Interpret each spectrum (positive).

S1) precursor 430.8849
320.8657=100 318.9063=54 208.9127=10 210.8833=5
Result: Likely inorganic or metal-containing ion. A better scan would help confirm this. (p = 0.70). It comes off at 0.1 min.

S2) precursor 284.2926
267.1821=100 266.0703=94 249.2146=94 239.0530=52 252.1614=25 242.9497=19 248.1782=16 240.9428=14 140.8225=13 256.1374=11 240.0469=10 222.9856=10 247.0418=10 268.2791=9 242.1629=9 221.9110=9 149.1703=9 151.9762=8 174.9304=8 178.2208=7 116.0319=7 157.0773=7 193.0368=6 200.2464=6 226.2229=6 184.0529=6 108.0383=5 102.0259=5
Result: Ion formula probably C18H38NO+. A better scan would help confirm this. Some main peaks are unassigned, so the spectrum may be mixed. It comes off at 0.1 min.

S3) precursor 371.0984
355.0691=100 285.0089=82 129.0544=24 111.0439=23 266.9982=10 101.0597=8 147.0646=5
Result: By mass alone: 129.0544 C6H9O3+, 111.0439 C6H7O2+, 101.0597 C5H9O2+. It comes off at 0.2 min.

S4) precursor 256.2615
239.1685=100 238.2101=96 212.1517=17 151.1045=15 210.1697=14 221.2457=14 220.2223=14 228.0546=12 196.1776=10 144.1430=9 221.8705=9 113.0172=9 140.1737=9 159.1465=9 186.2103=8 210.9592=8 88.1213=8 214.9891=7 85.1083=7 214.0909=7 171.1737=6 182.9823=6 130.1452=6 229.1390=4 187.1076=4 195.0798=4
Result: Ion formula probably C16H34NO+. A better scan would help confirm this. Some main peaks are unassigned, so the spectrum may be mixed. It comes off at 0.2 min.

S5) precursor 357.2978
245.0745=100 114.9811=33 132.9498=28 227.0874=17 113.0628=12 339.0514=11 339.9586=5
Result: The ion is C21H41O4+. A better scan would help confirm this. Some main peaks are unassigned, so the spectrum may be mixed. It comes off at 0.3 min.

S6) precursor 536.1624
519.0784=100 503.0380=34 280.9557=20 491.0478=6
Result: Likely siloxane background ion. A better scan would help confirm this. (p = 0.93). It comes off at 0.3 min.

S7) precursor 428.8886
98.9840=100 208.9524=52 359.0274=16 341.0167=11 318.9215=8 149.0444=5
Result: [M+H]+ of C9H15Cl6O4P; probably Tris(1,3-dichloro-2-propyl) phosphate, O=P(OC(CCl)CCl)(OC(CCl)CCl)OC(CCl)CCl or a near isomer. (p = 0.77). It comes off at 0.3 min.
Assigned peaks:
  208.9524 = C3H8Cl2O4P+
Structure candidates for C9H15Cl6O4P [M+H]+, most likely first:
  Tris(1,3-dichloro-2-propyl) phosphate, O=P(OC(CCl)CCl)(OC(CCl)CCl)OC(CCl)CCl 0.40
  not listed 0.60

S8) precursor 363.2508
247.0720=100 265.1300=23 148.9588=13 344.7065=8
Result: Ion formula probably C22H35O4+. A better scan would help confirm this. Some main peaks are unassigned, so the spectrum may be mixed. It comes off at 0.4 min.

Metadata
Sample origin: Mus musculus
Mass spectrometer: LTQ Orbitrap Velos
Time: 1 days
Extract: MPLEx chloroform/methanol, lipid phase
Material: brain cortex
Method: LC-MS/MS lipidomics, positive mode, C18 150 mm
Strain: C57BL/6J
Treatment: mock (PBS)
Project: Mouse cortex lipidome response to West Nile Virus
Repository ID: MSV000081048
